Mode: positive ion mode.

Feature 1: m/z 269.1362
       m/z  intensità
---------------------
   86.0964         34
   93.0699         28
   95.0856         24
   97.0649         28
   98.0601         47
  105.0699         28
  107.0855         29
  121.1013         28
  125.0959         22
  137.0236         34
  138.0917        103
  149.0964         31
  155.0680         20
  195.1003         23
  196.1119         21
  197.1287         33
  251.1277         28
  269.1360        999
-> Low-mass fragments fit 138.0917 C8H12NO+, 125.0959 C8H13O+, 107.0855 C8H11+, 105.0699 C8H9+, 98.0601 C5H8NO+, 97.0649 C6H9O+, 95.0856 C7H11+, 93.0699 C7H9+, 86.0964 C5H12N+. Commonly read as 86.0964 (leucine or isoleucine immonium), though other structures fit. Retention time: 3.0 min.

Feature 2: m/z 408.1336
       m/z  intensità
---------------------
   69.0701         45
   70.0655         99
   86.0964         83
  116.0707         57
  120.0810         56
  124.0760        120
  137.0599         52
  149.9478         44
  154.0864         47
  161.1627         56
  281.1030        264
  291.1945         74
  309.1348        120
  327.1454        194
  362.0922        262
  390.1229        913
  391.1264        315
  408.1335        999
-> Precursor loses H2O to 390.1229, C2H6O to 362.0922. Low-mass fragments fit 154.0864 C8H12NO2+, 137.0599 C8H9O2+, 124.0760 C7H10NO+, 120.0810 C8H10N+, 116.0707 C5H10NO2+, 86.0964 C5H12N+, 70.0655 C4H8N+. Retention time: 3.1 min.

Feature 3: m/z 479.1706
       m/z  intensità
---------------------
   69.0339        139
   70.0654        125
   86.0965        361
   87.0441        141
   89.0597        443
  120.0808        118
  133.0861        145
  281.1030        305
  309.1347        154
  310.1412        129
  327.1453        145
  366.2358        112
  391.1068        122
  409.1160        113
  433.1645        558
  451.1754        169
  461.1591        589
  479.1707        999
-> Precursor loses CO to 451.1754, CH2O2 to 433.1645. Low-mass fragments fit 133.0861 C6H13O3+, 120.0808 C8H10N+, 89.0597 C4H9O2+, 87.0441 C4H7O2+, 86.0965 C5H12N+, 70.0654 C4H8N+, 69.0339 C4H5O+. Commonly read as 133.0861 (polyethylene glycol unit), 120.0808 (phenylalanine immonium), 89.0597 (polyethylene glycol unit), though other structures fit. Retention time: 3.1 min.

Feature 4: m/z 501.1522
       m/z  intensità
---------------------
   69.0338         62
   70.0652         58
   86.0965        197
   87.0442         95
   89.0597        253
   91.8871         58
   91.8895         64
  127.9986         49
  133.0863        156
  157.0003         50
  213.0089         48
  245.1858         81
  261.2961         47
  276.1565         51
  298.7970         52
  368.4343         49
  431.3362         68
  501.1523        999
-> Low-mass fragments fit 133.0863 C6H13O3+, 89.0597 C4H9O2+, 87.0442 C4H7O2+, 86.0965 C5H12N+, 70.0652 C4H8N+, 69.0338 C4H5O+. Commonly read as 133.0863 (polyethylene glycol unit), 89.0597 (polyethylene glycol unit), 86.0965 (leucine or isoleucine immonium), though other structures fit. Retention time: 3.1 min.

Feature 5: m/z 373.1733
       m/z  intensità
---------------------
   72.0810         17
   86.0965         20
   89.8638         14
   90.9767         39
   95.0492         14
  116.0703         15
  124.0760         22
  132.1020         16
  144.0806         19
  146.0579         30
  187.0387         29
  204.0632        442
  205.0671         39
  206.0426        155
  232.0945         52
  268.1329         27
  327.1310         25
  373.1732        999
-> Low-mass fragments fit 124.0760 C7H10NO+. Tentative formulas, best first: C18H26N2NaO5+ 0.10. Retention time: 3.1 min.

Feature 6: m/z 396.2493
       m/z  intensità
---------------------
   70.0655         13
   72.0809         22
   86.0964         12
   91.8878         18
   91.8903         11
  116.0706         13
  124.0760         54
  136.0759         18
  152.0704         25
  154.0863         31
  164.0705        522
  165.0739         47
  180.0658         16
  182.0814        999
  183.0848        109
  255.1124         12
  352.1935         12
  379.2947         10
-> Tentative formulas, best first: C20H34N3O5+ 0.89. If right, neutral C20H33N3O5, [M+H]+. Under C20H34N3O5+: fragment formulas: 182.0814 C9H12NO3+, 164.0705 C9H10NO2+, 124.0760 C7H10NO+. Retention time: 3.1 min.

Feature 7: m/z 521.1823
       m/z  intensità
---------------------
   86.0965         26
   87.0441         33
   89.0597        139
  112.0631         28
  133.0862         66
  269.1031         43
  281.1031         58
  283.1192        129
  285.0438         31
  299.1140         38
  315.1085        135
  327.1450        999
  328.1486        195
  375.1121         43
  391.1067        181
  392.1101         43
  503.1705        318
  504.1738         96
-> Low-mass fragments fit 133.0862 C6H13O3+, 89.0597 C4H9O2+. Retention time: 3.2 min.

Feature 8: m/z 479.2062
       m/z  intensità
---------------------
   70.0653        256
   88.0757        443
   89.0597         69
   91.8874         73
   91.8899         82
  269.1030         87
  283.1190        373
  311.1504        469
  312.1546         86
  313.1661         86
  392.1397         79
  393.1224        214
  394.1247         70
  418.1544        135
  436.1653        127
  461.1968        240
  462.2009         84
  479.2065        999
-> Best ion formula, uncertain: C21H31N6O5S+. Retention time: 3.2 min.
Peak assignments: 70.0653: C4H8N+; 88.0757: C4H10NO+; 392.1397: C17H22N5O4S+ loss of C4H9NO; 393.1224: C17H21N4O5S+ loss of C4H10N2; 418.1544: C19H24N5O4S+ loss of C2H7NO; 436.1653: C19H26N5O5S+ loss of C2H5N; 461.1968: C21H29N6O4S+ loss of H2O; 479.2065: C21H31N6O5S+ precursor

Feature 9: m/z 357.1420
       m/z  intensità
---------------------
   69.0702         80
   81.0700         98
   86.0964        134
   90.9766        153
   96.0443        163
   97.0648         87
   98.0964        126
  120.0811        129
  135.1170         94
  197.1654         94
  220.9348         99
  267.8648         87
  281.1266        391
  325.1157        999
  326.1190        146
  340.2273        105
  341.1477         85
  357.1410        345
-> C17H22N2NaO5+; most likely C17H22N2O5 as [M+Na]+. No structure assigned. Another ion of the same compound would help confirm this. Retention time: 3.3 min.
Peak assignments: 69.0702: C5H9+; 81.0700: C6H9+; 86.0964: C5H12N+; 96.0443: C5H6NO+; 97.0648: C6H9O+; 98.0964: C6H12N+; 120.0811: C8H10N+; 135.1170: C10H15+; 281.1266: C15H18N2NaO2+ loss of C2H4O3; 325.1157: C16H18N2NaO4+ loss of CH4O; 357.1410: C17H22N2NaO5+ precursor

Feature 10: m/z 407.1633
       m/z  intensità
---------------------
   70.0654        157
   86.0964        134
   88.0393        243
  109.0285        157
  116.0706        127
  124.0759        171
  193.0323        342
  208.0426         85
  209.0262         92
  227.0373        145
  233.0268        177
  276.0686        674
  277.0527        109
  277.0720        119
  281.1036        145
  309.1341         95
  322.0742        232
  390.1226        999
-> Best ion formula, uncertain: C20H27N2O5S+. Retention time: 3.3 min.
Peak assignments: 70.0654: C4H8N+; 86.0964: C5H12N+; 88.0393: C3H6NO2+; 109.0285: C6H5O2+; 116.0706: C5H10NO2+; 124.0759: C7H10NO+; 193.0323: C10H9O2S+; 208.0426: C10H10NO2S+ loss of C10H17NO3; 209.0262: C10H9O3S+ loss of C10H18N2O2; 227.0373: C10H11O4S+ loss of C10H16N2O; 233.0268: C12H9O3S+ loss of C8H18N2O2; 276.0686: C14H14NO3S+ loss of C6H13NO2; 277.0527: C14H13O4S+ loss of C6H14N2O; 322.0742: C15H16NO5S+ loss of C5H11N
Ranked candidates for C20H26N2O5S [M+H]+: 0.10 alacepril, CC(=O)SCC(C)C(=O)N1CCCC1C(=O)NC(Cc1ccccc1)C(=O)O; 0.90 other

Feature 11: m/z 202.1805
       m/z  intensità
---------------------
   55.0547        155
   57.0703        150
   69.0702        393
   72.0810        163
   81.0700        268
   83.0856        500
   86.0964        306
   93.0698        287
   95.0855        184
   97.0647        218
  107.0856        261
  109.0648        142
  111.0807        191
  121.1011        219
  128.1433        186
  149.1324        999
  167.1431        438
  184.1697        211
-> C11H24NO2+; most likely C11H23NO2 as [M+H]+. No structure assigned. Retention time: 3.3 min.
Peak assignments: 55.0547: C4H7+ loss of C7H17NO2; 57.0703: C4H9+ loss of C7H15NO2; 69.0702: C5H9+ loss of C6H15NO2; 72.0810: C4H10N+ loss of C7H14O2; 81.0700: C6H9+ loss of C5H15NO2; 83.0856: C6H11+ loss of C5H13NO2; 86.0964: C5H12N+ loss of C6H12O2; 93.0698: C7H9+ loss of C4H15NO2; 95.0855: C7H11+ loss of C4H13NO2; 97.0647: C6H9O+ loss of C5H15NO; 107.0856: C8H11+ loss of C3H13NO2; 109.0648: C7H9O+ loss of C4H15NO; 111.0807: C7H11O+ loss of C4H13NO; 121.1011: C9H13+ loss of C2H11NO2; 128.1433: C8H18N+ loss of C3H6O2; 149.1324: C11H17+ loss of 2 H2O + NH3; 167.1431: C11H19O+ loss of H2O + NH3; 184.1697: C11H22NO+ loss of H2O
Ranked candidates for C11H23NO2 [M+H]+: 0.12 11-hydroxyundecanamide, NC(=O)CCCCCCCCCCO; 0.11 3-hydroxyundecanamide, CCCCCCCCC(O)CC(N)=O; 0.05 11-aminoundecanoicacid, NCCCCCCCCCCC(=O)O; 0.72 other

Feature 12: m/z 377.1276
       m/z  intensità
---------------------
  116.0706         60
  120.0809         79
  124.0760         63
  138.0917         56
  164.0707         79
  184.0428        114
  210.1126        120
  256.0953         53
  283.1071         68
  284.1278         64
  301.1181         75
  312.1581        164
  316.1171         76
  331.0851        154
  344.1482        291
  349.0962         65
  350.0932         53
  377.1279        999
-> Precursor loses C2H4 to 349.0962, C2H6O to 331.0851. Tentative formulas, best first: C17H21N4O4S+ 0.76. If right, neutral C17H20N4O4S, [M+H]+. Under C17H21N4O4S+: fragments: 349.0962 C15H17N4O4S+, 331.0851 C15H15N4O3S+, 301.1181 C16H17N2O4+, 283.1071 C16H15N2O3+, 210.1126 C11H16NO3+, 184.0428 C8H10NO2S+, 164.0707 C9H10NO2+, 138.0917 C8H12NO+, 124.0760 C7H10NO+, 120.0809 C8H10N+, 116.0706 C5H10NO2+. Retention time: 3.3 min.

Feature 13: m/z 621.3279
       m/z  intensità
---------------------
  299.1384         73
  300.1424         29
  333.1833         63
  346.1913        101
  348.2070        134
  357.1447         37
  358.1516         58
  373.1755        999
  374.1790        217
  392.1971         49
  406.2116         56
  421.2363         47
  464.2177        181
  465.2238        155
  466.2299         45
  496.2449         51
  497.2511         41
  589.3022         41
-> Best ion formula, uncertain: C34H45N4O7+. Retention time: 3.3 min.
Peak assignments: 299.1384: C17H19N2O3+; 346.1913: C22H24N3O+; 348.2070: C22H26N3O+; 373.1755: C20H25N2O5+; 392.1971: C23H26N3O3+; 406.2116: C24H28N3O3+; 464.2177: C26H30N3O5+ loss of C8H15NO2; 496.2449: C27H34N3O6+ loss of C7H11NO; 589.3022: C33H41N4O6+ loss of CH4O

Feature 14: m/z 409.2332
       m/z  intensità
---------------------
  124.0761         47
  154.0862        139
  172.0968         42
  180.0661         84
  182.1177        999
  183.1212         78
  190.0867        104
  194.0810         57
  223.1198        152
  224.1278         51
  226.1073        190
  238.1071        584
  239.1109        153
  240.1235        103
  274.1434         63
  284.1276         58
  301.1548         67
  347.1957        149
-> Low-mass fragments fit 154.0862 C8H12NO2+. Tentative formulas, best first: C21H33N2O6+ 0.49. Retention time: 3.4 min.

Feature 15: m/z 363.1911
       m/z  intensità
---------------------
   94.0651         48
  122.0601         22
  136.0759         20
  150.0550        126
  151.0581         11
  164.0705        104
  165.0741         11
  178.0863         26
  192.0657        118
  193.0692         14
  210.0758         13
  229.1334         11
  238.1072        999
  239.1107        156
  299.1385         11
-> Best ion formula, uncertain: C19H27N2O5+. Retention time: 3.4 min.
Peak assignments: 94.0651: C6H8N+; 150.0550: C8H8NO2+; 164.0705: C9H10NO2+ loss of C10H17NO3; 192.0657: C10H10NO3+ loss of C9H17NO2; 238.1072: C12H16NO4+ loss of C7H11NO

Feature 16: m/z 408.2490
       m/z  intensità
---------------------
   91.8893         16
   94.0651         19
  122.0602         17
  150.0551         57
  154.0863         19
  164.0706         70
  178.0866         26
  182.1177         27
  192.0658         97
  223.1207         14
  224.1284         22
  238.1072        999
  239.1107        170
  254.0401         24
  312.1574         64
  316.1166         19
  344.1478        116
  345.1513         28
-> Tentative formulas, best first: C21H34N3O5+ 0.18. Retention time: 3.4 min.

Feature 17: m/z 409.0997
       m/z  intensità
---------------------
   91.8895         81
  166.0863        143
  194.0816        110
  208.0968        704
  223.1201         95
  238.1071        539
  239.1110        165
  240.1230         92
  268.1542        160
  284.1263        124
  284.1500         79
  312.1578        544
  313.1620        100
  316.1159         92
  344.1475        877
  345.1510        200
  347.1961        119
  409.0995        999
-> Tentative formulas, best first: C17H21N4O4S2+ 0.35. Retention time: 3.5 min.

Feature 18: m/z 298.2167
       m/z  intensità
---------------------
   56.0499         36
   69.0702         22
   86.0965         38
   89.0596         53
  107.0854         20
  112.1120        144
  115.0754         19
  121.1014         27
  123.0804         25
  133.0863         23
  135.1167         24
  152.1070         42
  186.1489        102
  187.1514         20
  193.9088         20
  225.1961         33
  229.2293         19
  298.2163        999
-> Low-mass fragments fit 152.1070 C9H14NO+, 135.1167 C10H15+, 123.0804 C8H11O+, 121.1014 C9H13+, 112.1120 C7H14N+, 107.0854 C8H11+, 89.0596 C4H9O2+, 86.0965 C5H12N+, 69.0702 C5H9+, 56.0499 C3H6N+. Commonly read as 89.0596 (polyethylene glycol unit), 86.0965 (leucine or isoleucine immonium), though other structures fit. Retention time: 3.5 min.

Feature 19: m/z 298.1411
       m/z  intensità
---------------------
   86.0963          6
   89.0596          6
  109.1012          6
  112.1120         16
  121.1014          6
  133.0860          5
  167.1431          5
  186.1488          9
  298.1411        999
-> Best ion formula, uncertain: C16H21NNaO3+. Retention time: 3.5 min.
Peak assignments: 86.0963: C5H12N+; 109.1012: C8H13+ loss of C8H8NNaO3; 112.1120: C7H14N+ loss of C9H7NaO3; 121.1014: C9H13+ loss of C7H8NNaO3; 167.1431: C11H19O+ loss of C5H2NNaO2; 298.1411: C16H21NNaO3+ precursor
Ranked candidates for C16H21NO3 [M+Na]+: 0.47 rolipram, COc1ccc(C2CNC(=O)C2)cc1OC1CCCC1; 0.53 other

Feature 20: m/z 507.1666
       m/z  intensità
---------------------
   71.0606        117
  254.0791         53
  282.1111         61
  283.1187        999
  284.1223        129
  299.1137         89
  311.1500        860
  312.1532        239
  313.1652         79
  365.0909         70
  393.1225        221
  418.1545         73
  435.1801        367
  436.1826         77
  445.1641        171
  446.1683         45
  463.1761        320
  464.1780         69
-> C21H27N6O7S+; most likely C21H26N6O7S as [M+H]+. No structure assigned. Class: Carboxylic acids and derivatives. Retention time: 3.6 min.
Peak assignments: 71.0606: C3H7N2+; 365.0909: C15H17N4O5S+ loss of C6H10N2O2; 393.1225: C17H21N4O5S+ loss of C4H6N2O2; 418.1545: C19H24N5O4S+ loss of C2H3NO3; 435.1801: C19H27N6O4S+ loss of C2O3; 445.1641: C20H25N6O4S+ loss of CH2O3; 463.1761: C20H27N6O5S+ loss of CO2
Ranked candidates for C21H26N6O7S [M+H]+: 0.15 CCCc1nn(C)c2c(=O)[nH]c(-c3cc(S(=O)(=O)NCCNC(=O)C(=O)O)ccc3OCC)nc12 (in silico); 0.04 CCCc1nc(C)c2c(=O)[nH]c(-c3cc(S(=O)(=O)NCCNC(=O)C(=O)O)ccc3OCC)nn12; 0.81 other

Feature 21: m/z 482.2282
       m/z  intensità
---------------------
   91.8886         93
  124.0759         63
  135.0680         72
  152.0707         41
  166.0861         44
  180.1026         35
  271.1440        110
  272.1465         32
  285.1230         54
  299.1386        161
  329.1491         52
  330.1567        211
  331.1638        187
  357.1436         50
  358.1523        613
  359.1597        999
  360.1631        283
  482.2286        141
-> C26H32N3O6+; most likely C26H31N3O6 as [M+H]+. No structure assigned. Class: Tetrapyrroles and derivatives. Retention time: 3.6 min.
Peak assignments: 124.0759: C7H10NO+; 152.0707: C8H10NO2+; 166.0861: C9H12NO2+; 271.1440: C16H19N2O2+; 285.1230: C16H17N2O3+ loss of C10H15NO3; 299.1386: C17H19N2O3+ loss of C9H13NO3; 329.1491: C18H21N2O4+ loss of C8H11NO2; 330.1567: C18H22N2O4+•; 357.1436: C19H21N2O5+ loss of C7H11NO; 358.1523: C19H22N2O5+•; 359.1597: C19H23N2O5+ loss of C7H9NO; 482.2286: C26H32N3O6+ precursor

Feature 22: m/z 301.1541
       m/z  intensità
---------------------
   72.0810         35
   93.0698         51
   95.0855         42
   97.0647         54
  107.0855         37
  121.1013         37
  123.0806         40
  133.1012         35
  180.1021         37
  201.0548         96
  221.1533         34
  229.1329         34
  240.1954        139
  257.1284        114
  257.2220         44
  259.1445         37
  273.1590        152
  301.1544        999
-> Best ion formula, uncertain: C17H21N2O3+. A better scan would help confirm this. Retention time: 3.7 min.
Peak assignments: 72.0810: C4H10N+; 93.0698: C7H9+; 95.0855: C7H11+; 97.0647: C6H9O+; 107.0855: C8H11+ loss of C9H10N2O3; 121.1013: C9H13+ loss of C8H8N2O3; 123.0806: C8H11O+ loss of C9H10N2O2; 133.1012: C10H13+ loss of C7H8N2O3; 180.1021: C10H14NO2+ loss of C7H7NO; 201.0548: C12H9O3+ loss of C5H12N2; 229.1329: C14H17N2O+ loss of C3H4O2; 257.1284: C15H17N2O2+ loss of C2H4O; 259.1445: C15H19N2O2+ loss of C2H2O; 273.1590: C16H21N2O2+ loss of CO; 301.1544: C17H21N2O3+ precursor

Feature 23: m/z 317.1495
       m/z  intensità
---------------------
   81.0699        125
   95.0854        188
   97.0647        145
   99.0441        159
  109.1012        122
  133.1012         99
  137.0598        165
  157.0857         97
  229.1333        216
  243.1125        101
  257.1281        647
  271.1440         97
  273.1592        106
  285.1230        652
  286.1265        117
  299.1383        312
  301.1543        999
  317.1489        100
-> Ion formula C17H21N2O4+; adduct and structure open. Retention time: 3.7 min.
Peak assignments: 81.0699: C6H9+; 95.0854: C7H11+; 97.0647: C6H9O+; 99.0441: C5H7O2+; 109.1012: C8H13+; 133.1012: C10H13+ loss of C7H8N2O4; 137.0598: C8H9O2+ loss of C9H12N2O2; 157.0857: C8H13O3+ loss of C9H8N2O; 229.1333: C14H17N2O+ loss of C3H4O3; 243.1125: C14H15N2O2+ loss of C3H6O2; 257.1281: C15H17N2O2+ loss of C2H4O2; 271.1440: C16H19N2O2+ loss of CH2O2; 273.1592: C16H21N2O2+ loss of CO2; 285.1230: C16H17N2O3+ loss of CH4O; 299.1383: C17H19N2O3+ loss of H2O; 317.1489: C17H21N2O4+ precursor

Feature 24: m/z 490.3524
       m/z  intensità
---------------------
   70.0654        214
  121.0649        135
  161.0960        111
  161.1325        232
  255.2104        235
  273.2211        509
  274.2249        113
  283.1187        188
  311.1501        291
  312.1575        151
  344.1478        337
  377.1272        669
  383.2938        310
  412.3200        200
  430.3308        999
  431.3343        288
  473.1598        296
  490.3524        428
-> C29H48NO5+; most likely C29H47NO5 as [M+H]+. No structure assigned. Class: Steroids and steroid derivatives. Retention time: 3.7 min.
Peak assignments: 70.0654: C4H8N+; 121.0649: C8H9O+; 161.0960: C11H13O+; 161.1325: C12H17+; 255.2104: C19H27+; 273.2211: C19H29O+; 383.2938: C26H39O2+ loss of C3H9NO3; 412.3200: C27H42NO2+ loss of C2H6O3; 430.3308: C27H44NO3+ loss of C2H4O2; 490.3524: C29H48NO5+ precursor
Ranked candidates for C29H47NO5 [M+H]+: 0.15 CC(=O)OC1CC(CO)CNC12OC1CC3C4CCC5CC(O)CCC5(C)C4CCC3(C)C1C2C (in silico); 0.03 CC(=O)OC1CCC2(C)C(CCC3C2CCC2(C)C3CC3OC4(NCC(CO)CC4O)C(C)C32)C1 (in silico); 0.82 other

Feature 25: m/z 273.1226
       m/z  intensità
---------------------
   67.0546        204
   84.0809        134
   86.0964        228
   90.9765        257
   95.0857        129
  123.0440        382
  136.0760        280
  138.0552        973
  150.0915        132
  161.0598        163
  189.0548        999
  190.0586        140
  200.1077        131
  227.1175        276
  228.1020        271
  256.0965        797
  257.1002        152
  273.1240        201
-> C15H17N2O3+; most likely C15H16N2O3 as [M+H]+. No structure assigned. A better scan would help confirm this. Retention time: 3.9 min.
Peak assignments: 67.0546: C5H7+; 84.0809: C5H10N+ loss of C10H7NO3; 86.0964: C5H12N+ loss of C10H5NO3; 95.0857: C7H11+ loss of C8H6N2O3; 123.0440: C7H7O2+ loss of C8H10N2O; 136.0760: C8H10NO+ loss of C7H7NO2; 138.0552: C7H8NO2+ loss of C8H9NO; 150.0915: C9H12NO+ loss of C6H5NO2; 161.0598: C10H9O2+ loss of C5H8N2O; 189.0548: C11H9O3+ loss of C4H8N2; 200.1077: C13H14NO+ loss of C2H3NO2; 227.1175: C14H15N2O+ loss of CH2O2; 228.1020: C14H14NO2+ loss of CH3NO; 256.0965: C15H14NO3+ loss of NH3; 273.1240: C15H17N2O3+ precursor

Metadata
Source: Homo sapiens
Instrument: Q Exactive
Sample: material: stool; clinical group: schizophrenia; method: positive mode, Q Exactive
Dataset: Schizophrenia and aging study
Repository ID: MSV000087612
